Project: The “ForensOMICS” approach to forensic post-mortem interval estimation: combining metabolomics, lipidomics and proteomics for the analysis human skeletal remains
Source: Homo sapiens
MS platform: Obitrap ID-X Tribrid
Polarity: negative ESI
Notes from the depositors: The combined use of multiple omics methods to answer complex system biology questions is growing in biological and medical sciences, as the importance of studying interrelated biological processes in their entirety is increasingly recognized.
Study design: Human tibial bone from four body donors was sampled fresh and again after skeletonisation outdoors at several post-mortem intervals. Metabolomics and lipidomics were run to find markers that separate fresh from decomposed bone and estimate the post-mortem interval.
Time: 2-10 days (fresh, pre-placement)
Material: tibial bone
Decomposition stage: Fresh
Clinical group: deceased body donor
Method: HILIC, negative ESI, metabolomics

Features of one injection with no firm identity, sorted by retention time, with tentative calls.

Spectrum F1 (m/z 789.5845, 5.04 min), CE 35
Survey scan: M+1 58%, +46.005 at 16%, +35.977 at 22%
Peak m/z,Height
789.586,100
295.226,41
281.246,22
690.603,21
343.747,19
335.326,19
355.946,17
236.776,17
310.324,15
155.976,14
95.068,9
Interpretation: Ion formula probably C47H81O9-. A better scan would help confirm this.

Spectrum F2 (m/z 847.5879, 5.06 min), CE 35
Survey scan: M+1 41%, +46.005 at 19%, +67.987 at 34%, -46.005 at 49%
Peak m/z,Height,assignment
847.590,100,C47H84NaO11- (precursor)
779.602,35,
125.096,28,C8H13O-
297.242,20,
310.126,19,
187.096,19,
162.103,18,
156.854,17,
112.144,13,
98.888,10,
Interpretation: Ion formula probably C47H84NaO11-. Another ion of the same compound would help confirm this.

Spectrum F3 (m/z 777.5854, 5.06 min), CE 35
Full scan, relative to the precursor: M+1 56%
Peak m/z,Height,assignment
777.585,100,C46H81O9- (precursor)
125.096,68,C8H13O-
295.226,40,C18H31O3-
499.362,28,C28H51O7-
187.096,25,C9H15O4-
255.231,24,C16H31O2-
539.356,16,C30H51O8-
555.349,8,C30H51O9-
663.075,7,
243.121,7,C12H19O5-
497.347,7,C28H49O7-
133.062,7,
169.122,7,C10H17O2-
248.783,7,
90.075,5,
Interpretation: Ion formula probably C46H81O9-.

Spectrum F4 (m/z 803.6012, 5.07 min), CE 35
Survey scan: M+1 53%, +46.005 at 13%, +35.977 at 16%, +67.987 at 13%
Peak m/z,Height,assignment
803.599,100,C48H83O9- (precursor)
125.096,69,C8H13O-
281.247,38,C18H33O2-
525.377,37,C30H53O7-
539.355,36,C30H51O8-
295.226,30,C18H31O3-
187.096,24,C9H15O4-
724.525,14,
362.401,13,
289.817,13,
306.901,13,
235.958,11,
216.002,10,
107.103,10,
157.914,9,
124.923,9,
125.135,8,
103.121,7,
107.858,7,
103.882,6,
Interpretation: Ion formula probably C48H83O9-.

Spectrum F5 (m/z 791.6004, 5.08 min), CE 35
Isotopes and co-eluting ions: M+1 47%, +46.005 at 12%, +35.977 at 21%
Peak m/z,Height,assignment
791.599,100,C47H83O9- (precursor)
297.241,36,C18H33O3-
111.081,24,C7H11O-
281.247,23,C18H33O2-
511.362,23,C29H51O7-
745.397,21,
527.355,18,C29H51O8-
173.081,14,C8H13O4-
742.567,12,
222.766,12,
270.183,11,
699.501,11,
254.895,10,
245.079,10,
222.778,10,
140.131,10,
124.876,9,
112.865,7,
105.004,7,
108.918,7,
114.029,6,
Interpretation: Ion formula probably C47H83O9-. A better scan would help confirm this.

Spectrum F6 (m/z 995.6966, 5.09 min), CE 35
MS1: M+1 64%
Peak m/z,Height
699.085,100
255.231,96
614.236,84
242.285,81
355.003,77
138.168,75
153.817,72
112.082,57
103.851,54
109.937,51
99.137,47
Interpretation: Ion formula probably C56H100O12P-. Some main peaks are unassigned, so the spectrum may be mixed.

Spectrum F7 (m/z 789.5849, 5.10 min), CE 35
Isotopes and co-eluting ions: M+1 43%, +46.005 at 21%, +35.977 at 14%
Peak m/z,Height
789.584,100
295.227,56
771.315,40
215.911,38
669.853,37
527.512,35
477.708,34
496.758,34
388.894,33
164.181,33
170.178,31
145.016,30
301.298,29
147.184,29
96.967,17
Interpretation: Ion formula probably C47H81O9-. A better scan would help confirm this. Some main peaks are unassigned, so the spectrum may be mixed.

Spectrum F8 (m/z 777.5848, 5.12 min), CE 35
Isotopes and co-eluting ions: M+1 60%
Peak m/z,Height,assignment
777.584,100,C46H81O9- (precursor)
125.096,51,C8H13O-
295.226,31,C18H31O3-
499.362,26,C28H51O7-
187.096,20,C9H15O4-
255.231,18,C16H31O2-
539.357,14,C30H51O8-
261.133,10,C12H21O6-
253.216,8,C16H29O2-
232.997,6,
519.722,6,
702.867,5,
533.694,5,
256.173,5,
597.604,5,
353.289,5,
416.312,5,
336.063,5,
281.247,5,C18H33O2-
372.773,5,
216.767,4,
140.994,4,
97.065,4,C6H9O-
113.132,3,
Interpretation: Ion formula probably C46H81O9-.

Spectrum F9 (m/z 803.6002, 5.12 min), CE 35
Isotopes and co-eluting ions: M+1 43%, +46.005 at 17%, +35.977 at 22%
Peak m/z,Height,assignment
803.599,100,C48H83O9- (precursor)
125.096,54,C8H13O-
525.377,46,C30H53O7-
295.226,42,C18H31O3-
281.247,36,C18H33O2-
539.357,28,C30H51O8-
187.096,22,C9H15O4-
261.133,18,C12H21O6-
668.870,15,
581.580,15,C38H77O3-
483.396,14,
535.185,12,
164.809,12,
150.041,10,
138.921,10,
152.016,10,
124.900,9,
111.126,8,
104.934,7,
99.889,7,
96.992,7,C4HO3-
94.879,7,
Interpretation: Ion formula probably C48H83O9-.

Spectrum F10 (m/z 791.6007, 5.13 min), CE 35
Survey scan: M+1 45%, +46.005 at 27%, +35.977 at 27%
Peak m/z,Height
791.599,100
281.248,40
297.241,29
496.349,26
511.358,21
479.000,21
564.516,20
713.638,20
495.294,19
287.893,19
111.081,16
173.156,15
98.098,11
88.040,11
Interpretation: Ion formula probably C47H83O9-. A better scan would help confirm this.

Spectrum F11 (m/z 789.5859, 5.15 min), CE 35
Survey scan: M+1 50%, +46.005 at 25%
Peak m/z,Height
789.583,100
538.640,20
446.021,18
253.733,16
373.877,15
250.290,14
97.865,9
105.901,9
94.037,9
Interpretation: Ion formula probably C47H81O9-. A better scan would help confirm this.

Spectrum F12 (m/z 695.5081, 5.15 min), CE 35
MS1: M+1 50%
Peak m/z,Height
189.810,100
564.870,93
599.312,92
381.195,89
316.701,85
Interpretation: Reads as inorganic or metal-containing ion.

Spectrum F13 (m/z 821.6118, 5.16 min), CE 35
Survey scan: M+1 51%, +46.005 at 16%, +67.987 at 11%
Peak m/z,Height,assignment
125.096,100,C8H13O-
281.247,86,C18H33O2-
295.226,74,C18H31O3-
525.376,65,C30H53O7-
187.096,37,C9H15O4-
761.548,33,C45H77O9- (loss of C3H8O)
539.352,29,C30H51O8-
293.289,25,
261.133,23,C12H21O6-
420.119,22,
97.065,18,C6H9O-
106.991,13,
104.943,13,
112.878,12,
102.949,12,
96.111,11,
88.944,8,
Interpretation: Ion formula probably C48H85O10-.

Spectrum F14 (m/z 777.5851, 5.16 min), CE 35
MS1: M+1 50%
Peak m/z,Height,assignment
777.585,100,C46H81O9- (precursor)
125.096,63,C8H13O-
499.362,40,C28H51O7-
295.226,37,C18H31O3-
255.231,29,C16H31O2-
187.096,24,C9H15O4-
261.133,15,C12H21O6-
539.355,13,C30H51O8-
541.374,10,C30H53O8-
525.377,10,C30H53O7-
513.339,8,C28H49O8-
243.122,8,C12H19O5-
281.247,7,C18H33O2-
97.065,6,C6H9O-
345.409,6,
213.191,6,
413.743,6,
297.242,6,C18H33O3-
253.217,6,C16H29O2-
198.174,6,
286.055,6,
307.027,6,
129.962,4,
108.130,4,
Interpretation: Ion formula probably C46H81O9-.

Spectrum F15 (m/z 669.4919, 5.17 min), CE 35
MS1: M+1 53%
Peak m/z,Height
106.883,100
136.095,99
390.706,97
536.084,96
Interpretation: Ion formula probably C38H69O9-. Another ion of the same compound would help confirm this. Some main peaks are unassigned, so the spectrum may be mixed.

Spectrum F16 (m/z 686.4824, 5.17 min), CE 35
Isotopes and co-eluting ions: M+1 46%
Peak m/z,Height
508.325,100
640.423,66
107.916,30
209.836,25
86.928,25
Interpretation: Tentative formulas, best first: C37H68NO10- (score 0.15, explains 54%). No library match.

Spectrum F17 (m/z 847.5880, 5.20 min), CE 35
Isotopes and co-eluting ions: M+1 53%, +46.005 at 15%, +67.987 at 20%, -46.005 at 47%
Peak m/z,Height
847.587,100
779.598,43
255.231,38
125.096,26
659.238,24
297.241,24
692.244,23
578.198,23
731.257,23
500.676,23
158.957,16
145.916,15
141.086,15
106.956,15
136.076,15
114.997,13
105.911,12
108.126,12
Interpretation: Ion formula probably C47H84NaO11-. Another ion of the same compound would help confirm this.

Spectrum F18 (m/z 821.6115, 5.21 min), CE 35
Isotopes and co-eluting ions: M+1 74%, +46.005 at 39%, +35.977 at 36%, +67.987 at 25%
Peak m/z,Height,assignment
125.096,100,C8H13O-
281.247,83,C18H33O2-
295.226,64,C18H31O3-
761.551,60,C45H77O9- (loss of C3H8O)
539.358,51,C30H51O8-
187.096,42,C9H15O4-
607.654,37,
332.906,33,
288.948,32,
338.986,32,
229.217,32,C14H29O2-
179.067,31,
150.154,30,
119.982,24,
106.938,22,
108.981,19,
Interpretation: Ion formula probably C48H85O10-.

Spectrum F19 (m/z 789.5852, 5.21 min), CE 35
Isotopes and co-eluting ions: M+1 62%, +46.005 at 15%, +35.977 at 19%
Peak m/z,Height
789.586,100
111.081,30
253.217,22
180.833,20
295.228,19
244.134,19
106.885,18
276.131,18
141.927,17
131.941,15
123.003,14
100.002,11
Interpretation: Ion formula probably C47H81O9-. A better scan would help confirm this.
